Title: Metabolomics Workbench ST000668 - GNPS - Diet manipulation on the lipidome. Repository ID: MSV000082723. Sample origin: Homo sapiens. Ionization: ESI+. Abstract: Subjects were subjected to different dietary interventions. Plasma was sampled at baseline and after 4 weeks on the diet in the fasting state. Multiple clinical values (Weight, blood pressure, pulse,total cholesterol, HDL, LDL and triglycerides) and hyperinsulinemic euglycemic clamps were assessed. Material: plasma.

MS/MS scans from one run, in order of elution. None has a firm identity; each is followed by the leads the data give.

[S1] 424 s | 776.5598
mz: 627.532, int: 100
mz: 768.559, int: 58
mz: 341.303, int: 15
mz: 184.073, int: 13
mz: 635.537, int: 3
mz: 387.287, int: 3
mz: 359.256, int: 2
Tentatively the lipid PE O-40:7 (C45H78NO7P, [M+H]+). Estimated probability 0.69.
Fragment ions: 184.073 C5H15NO4P+; 341.303 C21H41O3+; 627.532 C41H71O4+ (loss of C4H8NO3P)

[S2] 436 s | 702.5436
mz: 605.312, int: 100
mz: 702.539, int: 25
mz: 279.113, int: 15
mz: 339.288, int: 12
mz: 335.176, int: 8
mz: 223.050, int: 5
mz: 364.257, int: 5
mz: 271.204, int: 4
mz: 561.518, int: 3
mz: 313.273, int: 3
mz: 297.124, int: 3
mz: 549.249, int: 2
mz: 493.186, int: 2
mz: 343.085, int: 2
The ion is C39H77NO7P+. Some main peaks are unassigned, so the spectrum may be mixed.

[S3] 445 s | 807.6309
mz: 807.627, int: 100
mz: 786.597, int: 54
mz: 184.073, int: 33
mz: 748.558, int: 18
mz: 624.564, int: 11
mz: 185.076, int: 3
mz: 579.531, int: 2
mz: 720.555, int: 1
The ion is C45H89N2NaO6P+. Class: Sphingolipids. Estimated probability 0.92.
Fragment ions: 748.558 C42H80NNaO6P+ (loss of C3H9N); 807.627 C45H89N2NaO6P+ precursor

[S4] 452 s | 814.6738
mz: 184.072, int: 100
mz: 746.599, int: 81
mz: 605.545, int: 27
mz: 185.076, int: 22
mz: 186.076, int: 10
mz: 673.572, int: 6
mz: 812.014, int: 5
Tentatively the lipid SM 41:3;O2 (C46H89N2O6P, [M+NH4]+).

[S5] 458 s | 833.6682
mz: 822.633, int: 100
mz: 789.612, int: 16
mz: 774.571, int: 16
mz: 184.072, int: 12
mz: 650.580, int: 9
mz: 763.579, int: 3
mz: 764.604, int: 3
Best ion formula, uncertain: C46H94N2O8P+.

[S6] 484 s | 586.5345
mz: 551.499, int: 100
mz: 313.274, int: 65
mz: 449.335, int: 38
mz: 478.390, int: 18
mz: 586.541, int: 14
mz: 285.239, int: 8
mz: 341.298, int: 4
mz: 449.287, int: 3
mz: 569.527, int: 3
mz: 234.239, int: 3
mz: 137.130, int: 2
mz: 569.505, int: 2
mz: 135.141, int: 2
Best ion formula, uncertain: C35H72NO5+.
Fragment ions: 313.274 C19H37O3+; 551.499 C35H67O4+ (loss of H2O + NH3); 586.541 C35H72NO5+ precursor

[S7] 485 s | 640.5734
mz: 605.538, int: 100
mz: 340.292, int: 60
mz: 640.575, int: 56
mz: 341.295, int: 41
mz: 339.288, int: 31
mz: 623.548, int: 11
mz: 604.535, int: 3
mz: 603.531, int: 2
Best ion formula, uncertain: C39H76NO5+. Class: Glycerolipids. What was isolated is the M+2 isotope of that ion. Estimated probability 0.86.

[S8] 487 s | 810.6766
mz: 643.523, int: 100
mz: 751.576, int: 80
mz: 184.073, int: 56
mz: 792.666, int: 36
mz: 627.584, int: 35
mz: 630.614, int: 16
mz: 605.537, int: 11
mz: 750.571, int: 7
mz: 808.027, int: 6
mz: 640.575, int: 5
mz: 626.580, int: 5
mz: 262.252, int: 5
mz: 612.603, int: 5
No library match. No confident formula. Losses from the precursor: H2O to 792.666, C6H12O6 to 630.614.

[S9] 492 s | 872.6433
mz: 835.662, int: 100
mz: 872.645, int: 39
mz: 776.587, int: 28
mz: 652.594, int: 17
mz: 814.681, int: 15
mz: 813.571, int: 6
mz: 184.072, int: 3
Best ion formula, uncertain: C50H92NNaO7P+. This ion alone may not settle the call.

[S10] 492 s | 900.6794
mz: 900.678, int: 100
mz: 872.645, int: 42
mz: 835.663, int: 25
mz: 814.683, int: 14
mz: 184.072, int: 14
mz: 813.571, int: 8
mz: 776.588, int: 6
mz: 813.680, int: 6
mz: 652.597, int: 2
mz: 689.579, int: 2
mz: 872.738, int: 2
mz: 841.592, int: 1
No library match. No confident formula. Losses from the precursor: C2H4 to 872.645, C3H2O3 to 814.683.

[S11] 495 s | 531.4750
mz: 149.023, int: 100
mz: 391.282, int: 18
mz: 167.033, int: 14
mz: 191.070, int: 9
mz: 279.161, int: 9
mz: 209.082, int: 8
Best ion formula, uncertain: C35H63O3+. A better scan would help confirm this.

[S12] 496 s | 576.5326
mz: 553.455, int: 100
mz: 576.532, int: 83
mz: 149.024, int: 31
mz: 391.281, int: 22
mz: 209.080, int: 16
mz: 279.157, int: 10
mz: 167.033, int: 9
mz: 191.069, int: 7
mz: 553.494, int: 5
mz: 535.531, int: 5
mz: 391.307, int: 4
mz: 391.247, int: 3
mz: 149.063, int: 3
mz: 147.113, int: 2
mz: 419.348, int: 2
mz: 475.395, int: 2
Best ion formula, uncertain: C37H70NO3+. A better scan would help confirm this. Some main peaks are unassigned, so the spectrum may be mixed.

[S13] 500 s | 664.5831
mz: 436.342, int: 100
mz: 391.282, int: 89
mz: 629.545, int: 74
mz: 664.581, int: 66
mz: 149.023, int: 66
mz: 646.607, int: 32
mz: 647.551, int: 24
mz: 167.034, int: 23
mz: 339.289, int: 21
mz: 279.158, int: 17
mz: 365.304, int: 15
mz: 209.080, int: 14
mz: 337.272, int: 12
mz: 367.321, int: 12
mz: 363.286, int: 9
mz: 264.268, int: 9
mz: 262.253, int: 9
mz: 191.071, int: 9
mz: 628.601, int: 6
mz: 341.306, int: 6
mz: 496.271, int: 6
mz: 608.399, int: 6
Best ion formula, uncertain: C41H78NO5+. Class: Glycerolipids. Estimated probability 0.80.
Fragment ions: 149.023 C8H5O3+; 167.034 C8H7O4+; 191.071 C11H11O3+; 209.080 C11H13O4+; 262.253 C18H32N+; 264.268 C18H34N+; 279.158 C16H23O4+; 337.272 C21H37O3+; 339.289 C21H39O3+; 363.286 C23H39O3+; 365.304 C23H41O3+; 367.321 C23H43O3+; 436.342 C26H46NO4+; 629.545 C41H73O4+ (loss of H2O + NH3); 664.581 C41H78NO5+ precursor

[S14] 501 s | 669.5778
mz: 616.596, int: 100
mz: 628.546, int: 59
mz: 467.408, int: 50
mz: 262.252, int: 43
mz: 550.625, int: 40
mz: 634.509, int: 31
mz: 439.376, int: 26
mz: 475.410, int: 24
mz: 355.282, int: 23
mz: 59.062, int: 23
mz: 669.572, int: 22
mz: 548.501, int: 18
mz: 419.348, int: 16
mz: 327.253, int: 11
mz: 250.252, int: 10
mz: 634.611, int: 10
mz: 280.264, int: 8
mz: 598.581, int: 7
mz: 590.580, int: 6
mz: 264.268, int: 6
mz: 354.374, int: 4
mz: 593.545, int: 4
Best ion formula, uncertain: C39H77N2O6+. This ion alone may not settle the call. Estimated probability 0.75.
Fragment ions: 250.252 C17H32N+; 262.252 C18H32N+; 264.268 C18H34N+; 280.264 C18H34NO+; 327.253 C19H35O4+; 354.374 C23H48NO+; 355.282 C21H39O4+; 419.348 C22H47N2O5+; 439.376 C27H51O4+; 467.408 C29H55O4+; 475.410 C26H55N2O5+ (loss of C13H22O); 548.501 C35H66NO3+ (loss of C4H11NO3); 628.546 C37H74NO6+ (loss of C2H3N); 669.572 C39H77N2O6+ precursor

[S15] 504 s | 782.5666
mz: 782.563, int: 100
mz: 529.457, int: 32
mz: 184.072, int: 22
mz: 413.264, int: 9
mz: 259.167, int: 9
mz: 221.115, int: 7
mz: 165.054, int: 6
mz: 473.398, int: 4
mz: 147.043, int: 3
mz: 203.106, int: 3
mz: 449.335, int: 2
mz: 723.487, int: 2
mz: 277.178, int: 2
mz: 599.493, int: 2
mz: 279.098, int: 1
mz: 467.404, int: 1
C44H81NO8P+; most likely C44H80NO8P as [M+H]+. No structure assigned. Class: Glycerophospholipids. Estimated probability 0.73.
Fragment ions: 147.043 C9H7O2+; 165.054 C9H9O3+; 184.072 C5H15NO4P+; 203.106 C13H15O2+; 221.115 C13H17O3+; 259.167 C17H23O2+; 277.178 C17H25O3+; 413.264 C19H42O7P+; 449.335 C24H50O5P+; 473.398 C31H53O3+; 529.457 C35H61O3+; 782.563 C44H81NO8P+ precursor

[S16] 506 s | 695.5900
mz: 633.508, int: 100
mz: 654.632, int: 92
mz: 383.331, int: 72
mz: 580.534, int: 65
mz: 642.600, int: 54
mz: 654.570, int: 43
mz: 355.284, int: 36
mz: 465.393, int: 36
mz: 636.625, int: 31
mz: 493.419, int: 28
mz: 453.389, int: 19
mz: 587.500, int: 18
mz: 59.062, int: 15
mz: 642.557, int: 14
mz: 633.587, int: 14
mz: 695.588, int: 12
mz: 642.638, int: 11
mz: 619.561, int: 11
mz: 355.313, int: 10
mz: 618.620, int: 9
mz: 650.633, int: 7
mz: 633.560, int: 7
Best ion formula, uncertain: C41H79N2O6+. This ion alone may not settle the call. Some main peaks are unassigned, so the spectrum may be mixed.

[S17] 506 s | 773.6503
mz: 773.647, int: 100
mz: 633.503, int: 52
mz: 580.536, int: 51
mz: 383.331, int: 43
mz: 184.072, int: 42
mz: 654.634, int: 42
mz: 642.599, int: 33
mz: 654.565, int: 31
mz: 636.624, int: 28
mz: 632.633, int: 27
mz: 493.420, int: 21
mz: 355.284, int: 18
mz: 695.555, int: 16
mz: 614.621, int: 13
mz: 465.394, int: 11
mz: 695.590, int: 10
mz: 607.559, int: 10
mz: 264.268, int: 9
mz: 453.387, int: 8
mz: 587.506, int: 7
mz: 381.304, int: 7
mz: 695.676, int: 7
Best ion formula, uncertain: C44H90N2O6P+. Estimated probability 0.74.
Fragment ions: 184.072 C5H15NO4P+; 264.268 C18H34N+; 383.331 C27H43O+; 614.621 C42H80NO+ (loss of C2H10NO5P); 632.633 C42H82NO2+ (loss of C2H8NO4P); 636.624 C41H82NO3+ (loss of C3H8NO3P); 695.555 C41H78NO5P+•; 773.647 C44H90N2O6P+ precursor

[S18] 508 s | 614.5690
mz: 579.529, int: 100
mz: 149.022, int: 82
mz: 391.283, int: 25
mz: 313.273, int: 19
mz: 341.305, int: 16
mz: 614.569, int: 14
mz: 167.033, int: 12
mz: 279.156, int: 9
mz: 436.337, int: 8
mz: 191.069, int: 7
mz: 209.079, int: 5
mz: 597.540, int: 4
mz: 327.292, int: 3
The ion is C37H76NO5+.

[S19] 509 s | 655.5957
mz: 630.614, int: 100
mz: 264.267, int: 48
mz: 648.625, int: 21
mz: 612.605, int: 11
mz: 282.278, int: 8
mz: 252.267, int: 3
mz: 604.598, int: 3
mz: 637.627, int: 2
Likely inorganic or metal-containing ion. Estimated probability 0.80.

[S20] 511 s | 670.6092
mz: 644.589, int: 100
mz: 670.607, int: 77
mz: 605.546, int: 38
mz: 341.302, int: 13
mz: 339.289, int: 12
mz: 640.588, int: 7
Tentatively the lipid Cer 42:2;O2 (C42H81NO3, [M+Na]+). A better scan would help confirm this. Estimated probability 0.51.
Fragment ions: 339.289 C21H39O3+; 341.302 C21H41O3+; 644.589 C40H79NNaO3+ (loss of C2H2); 670.607 C42H81NNaO3+ precursor

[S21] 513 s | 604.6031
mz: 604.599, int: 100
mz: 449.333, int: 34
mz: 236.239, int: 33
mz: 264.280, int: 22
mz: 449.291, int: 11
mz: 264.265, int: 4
Best ion formula, uncertain: C40H78NO2+. A better scan would help confirm this.

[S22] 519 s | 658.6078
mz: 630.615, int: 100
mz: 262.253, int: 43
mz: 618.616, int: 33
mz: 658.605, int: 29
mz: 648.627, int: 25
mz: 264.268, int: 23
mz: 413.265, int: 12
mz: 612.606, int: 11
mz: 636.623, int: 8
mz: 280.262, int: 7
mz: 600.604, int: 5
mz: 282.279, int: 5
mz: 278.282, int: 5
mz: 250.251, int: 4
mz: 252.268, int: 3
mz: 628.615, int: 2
Tentatively the lipid Cer 41:1;O2 (C41H81NO3, [M+Na]+). Estimated probability 0.70.
Fragment ions: 262.253 C18H32N+; 264.268 C18H34N+; 282.279 C18H36NO+; 612.606 C40H79NNaO+ (loss of CH2O2); 630.615 C40H81NNaO2+ (loss of CO); 658.605 C41H81NNaO3+ precursor
